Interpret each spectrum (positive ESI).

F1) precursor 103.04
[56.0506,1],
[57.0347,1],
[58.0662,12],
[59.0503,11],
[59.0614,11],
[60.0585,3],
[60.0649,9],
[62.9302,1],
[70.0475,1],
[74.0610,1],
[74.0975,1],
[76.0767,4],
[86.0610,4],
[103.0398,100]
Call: No annotation. Retention 2.2 min.

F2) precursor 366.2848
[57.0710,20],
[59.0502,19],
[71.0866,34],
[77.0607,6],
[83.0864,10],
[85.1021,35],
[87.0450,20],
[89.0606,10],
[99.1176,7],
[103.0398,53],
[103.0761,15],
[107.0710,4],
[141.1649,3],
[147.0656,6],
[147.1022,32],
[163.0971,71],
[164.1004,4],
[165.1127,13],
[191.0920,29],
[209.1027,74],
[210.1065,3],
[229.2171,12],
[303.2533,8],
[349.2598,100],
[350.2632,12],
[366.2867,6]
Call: By mass alone: 103.0398 C4H7O3+, 85.1021 C6H13+, 71.0866 C5H11+. Retention 2.0 min.

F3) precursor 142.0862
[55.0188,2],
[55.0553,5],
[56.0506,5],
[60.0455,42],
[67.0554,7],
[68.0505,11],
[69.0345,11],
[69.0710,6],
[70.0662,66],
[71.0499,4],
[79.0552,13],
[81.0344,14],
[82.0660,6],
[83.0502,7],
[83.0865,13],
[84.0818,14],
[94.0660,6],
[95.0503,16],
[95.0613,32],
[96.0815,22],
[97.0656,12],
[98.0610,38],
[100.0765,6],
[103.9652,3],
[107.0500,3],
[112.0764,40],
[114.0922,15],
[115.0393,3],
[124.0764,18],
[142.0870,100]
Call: By mass alone: 112.0764 C6H10NO+, 98.0610 C5H8NO+, 70.0662 C4H8N+. Commonly read as 70.0662 (proline immonium), though other structures fit. Retention 2.5 min.

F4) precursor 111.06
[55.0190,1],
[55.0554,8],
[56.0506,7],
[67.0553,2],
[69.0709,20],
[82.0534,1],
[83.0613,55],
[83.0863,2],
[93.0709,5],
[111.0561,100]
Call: Not annotated. Retention 2.4 min.

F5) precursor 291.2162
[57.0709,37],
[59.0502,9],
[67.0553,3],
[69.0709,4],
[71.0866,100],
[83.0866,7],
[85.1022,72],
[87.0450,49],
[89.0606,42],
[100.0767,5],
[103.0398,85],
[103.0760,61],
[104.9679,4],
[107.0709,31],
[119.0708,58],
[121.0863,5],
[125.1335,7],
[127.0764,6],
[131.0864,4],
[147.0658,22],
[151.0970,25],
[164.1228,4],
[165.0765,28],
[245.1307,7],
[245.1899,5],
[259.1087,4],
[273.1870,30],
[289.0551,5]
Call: By mass alone: 103.0398 C4H7O3+, 85.1022 C6H13+, 71.0866 C5H11+. Retention 2.0 min.

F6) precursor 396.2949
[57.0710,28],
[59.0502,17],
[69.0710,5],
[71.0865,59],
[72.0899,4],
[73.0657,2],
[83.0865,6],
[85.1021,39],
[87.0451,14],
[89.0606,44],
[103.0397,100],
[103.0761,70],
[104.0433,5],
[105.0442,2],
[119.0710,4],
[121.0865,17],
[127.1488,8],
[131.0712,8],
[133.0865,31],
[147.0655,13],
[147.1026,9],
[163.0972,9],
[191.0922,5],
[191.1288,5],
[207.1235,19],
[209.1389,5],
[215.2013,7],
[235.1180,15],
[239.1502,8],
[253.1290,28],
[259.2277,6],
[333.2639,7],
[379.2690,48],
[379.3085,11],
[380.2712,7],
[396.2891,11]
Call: By mass alone: 103.0761 C5H11O2+, 103.0397 C4H7O3+, 71.0865 C5H11+. Retention 2.0 min.

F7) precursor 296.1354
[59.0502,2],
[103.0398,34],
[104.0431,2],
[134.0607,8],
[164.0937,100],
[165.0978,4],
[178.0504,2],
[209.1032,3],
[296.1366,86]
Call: By mass alone: 164.0937 C7H10N5+, 103.0398 C4H7O3+. Retention 2.5 min.

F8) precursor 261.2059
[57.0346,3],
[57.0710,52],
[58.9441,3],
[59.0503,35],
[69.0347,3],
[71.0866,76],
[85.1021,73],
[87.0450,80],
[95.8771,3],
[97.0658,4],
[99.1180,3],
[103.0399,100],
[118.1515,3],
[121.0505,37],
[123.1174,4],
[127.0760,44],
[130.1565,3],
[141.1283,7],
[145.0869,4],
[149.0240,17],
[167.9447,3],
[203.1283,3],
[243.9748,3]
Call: By mass alone: 103.0399 C4H7O3+, 87.0450 C4H7O2+, 71.0866 C5H11+. Retention 2.1 min.

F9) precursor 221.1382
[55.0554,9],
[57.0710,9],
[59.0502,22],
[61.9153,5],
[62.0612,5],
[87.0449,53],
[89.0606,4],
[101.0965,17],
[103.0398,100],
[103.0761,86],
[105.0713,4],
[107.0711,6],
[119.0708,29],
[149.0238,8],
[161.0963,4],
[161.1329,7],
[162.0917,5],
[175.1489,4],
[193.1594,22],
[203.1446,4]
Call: By mass alone: 103.0761 C5H11O2+, 103.0398 C4H7O3+, 87.0449 C4H7O2+. Retention 2.2 min.

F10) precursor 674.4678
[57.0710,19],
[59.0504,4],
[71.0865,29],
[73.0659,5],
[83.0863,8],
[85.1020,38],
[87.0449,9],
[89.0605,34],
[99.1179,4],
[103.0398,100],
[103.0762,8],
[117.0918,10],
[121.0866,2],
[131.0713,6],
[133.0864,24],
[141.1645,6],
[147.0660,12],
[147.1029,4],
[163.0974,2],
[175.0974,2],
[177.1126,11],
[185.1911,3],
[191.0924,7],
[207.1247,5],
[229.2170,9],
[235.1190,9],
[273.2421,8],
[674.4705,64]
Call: By mass alone: 103.0398 C4H7O3+, 89.0605 C4H9O2+, 85.1020 C6H13+. Commonly read as 89.0605 (polyethylene glycol unit), though other structures fit. Retention 2.0 min.

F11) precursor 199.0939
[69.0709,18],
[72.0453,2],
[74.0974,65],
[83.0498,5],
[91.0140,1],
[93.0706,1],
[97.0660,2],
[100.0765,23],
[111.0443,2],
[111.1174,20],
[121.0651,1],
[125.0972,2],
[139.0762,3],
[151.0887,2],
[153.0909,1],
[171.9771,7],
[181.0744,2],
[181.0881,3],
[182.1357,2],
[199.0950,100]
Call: By mass alone: 69.0709 C5H9+. Retention 2.2 min.

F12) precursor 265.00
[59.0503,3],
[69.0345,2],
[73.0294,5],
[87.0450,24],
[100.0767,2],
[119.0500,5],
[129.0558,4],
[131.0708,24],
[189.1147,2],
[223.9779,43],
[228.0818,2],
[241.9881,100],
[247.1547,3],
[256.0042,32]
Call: No annotation. Retention 2.1 min.

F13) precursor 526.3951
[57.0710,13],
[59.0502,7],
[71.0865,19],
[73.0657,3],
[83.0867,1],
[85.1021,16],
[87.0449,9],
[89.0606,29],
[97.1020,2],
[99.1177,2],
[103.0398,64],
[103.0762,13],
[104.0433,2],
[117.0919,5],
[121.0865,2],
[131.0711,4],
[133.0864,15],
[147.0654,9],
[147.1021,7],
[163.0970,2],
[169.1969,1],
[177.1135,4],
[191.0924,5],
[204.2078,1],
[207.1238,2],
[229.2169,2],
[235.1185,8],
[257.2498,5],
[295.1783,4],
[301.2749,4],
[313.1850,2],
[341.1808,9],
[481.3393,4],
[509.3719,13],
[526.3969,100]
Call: By mass alone: 103.0398 C4H7O3+, 89.0606 C4H9O2+, 71.0865 C5H11+. Commonly read as 89.0606 (polyethylene glycol unit), though other structures fit. Retention 2.0 min.

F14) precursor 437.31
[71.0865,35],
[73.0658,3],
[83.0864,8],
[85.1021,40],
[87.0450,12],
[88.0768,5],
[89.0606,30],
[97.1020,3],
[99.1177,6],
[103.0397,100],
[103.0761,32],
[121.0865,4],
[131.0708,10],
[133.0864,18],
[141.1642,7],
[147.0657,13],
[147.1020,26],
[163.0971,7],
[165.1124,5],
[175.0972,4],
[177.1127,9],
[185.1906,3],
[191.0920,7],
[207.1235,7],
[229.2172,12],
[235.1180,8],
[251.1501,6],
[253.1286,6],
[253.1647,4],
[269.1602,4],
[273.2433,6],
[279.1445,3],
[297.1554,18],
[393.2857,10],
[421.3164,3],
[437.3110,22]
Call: By mass alone: 103.0397 C4H7O3+, 85.1021 C6H13+, 71.0865 C5H11+. Retention 2.0 min.

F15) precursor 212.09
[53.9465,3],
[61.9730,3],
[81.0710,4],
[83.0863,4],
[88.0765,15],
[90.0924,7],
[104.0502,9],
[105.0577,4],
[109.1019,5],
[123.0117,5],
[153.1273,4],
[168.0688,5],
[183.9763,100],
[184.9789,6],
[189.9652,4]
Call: By mass alone: 90.0924 C4H12NO+, 88.0765 C4H10NO+. Retention 2.3 min.

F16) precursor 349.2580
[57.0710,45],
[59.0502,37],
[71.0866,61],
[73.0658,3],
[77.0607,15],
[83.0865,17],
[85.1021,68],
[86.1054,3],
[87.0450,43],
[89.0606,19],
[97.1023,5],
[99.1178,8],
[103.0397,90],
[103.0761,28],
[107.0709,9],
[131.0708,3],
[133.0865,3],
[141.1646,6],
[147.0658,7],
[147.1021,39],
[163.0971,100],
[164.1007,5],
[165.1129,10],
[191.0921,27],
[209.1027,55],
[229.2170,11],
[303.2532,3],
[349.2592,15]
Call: Likely magnesium adduct ion: MgC18H35N3O2+. Retention 2.0 min.

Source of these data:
Species: Cellulomonas_sp
Acquired on: Q Exactive
Study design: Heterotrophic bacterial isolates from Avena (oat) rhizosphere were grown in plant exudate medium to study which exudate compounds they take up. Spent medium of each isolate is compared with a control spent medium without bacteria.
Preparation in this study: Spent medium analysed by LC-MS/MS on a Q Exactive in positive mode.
Material: spent medium
Treatment: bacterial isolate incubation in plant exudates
Strain: URHD0024
Method: Q Exactive, positive mode, LC-MS/MS
Project: Avena isolates exudates uptake
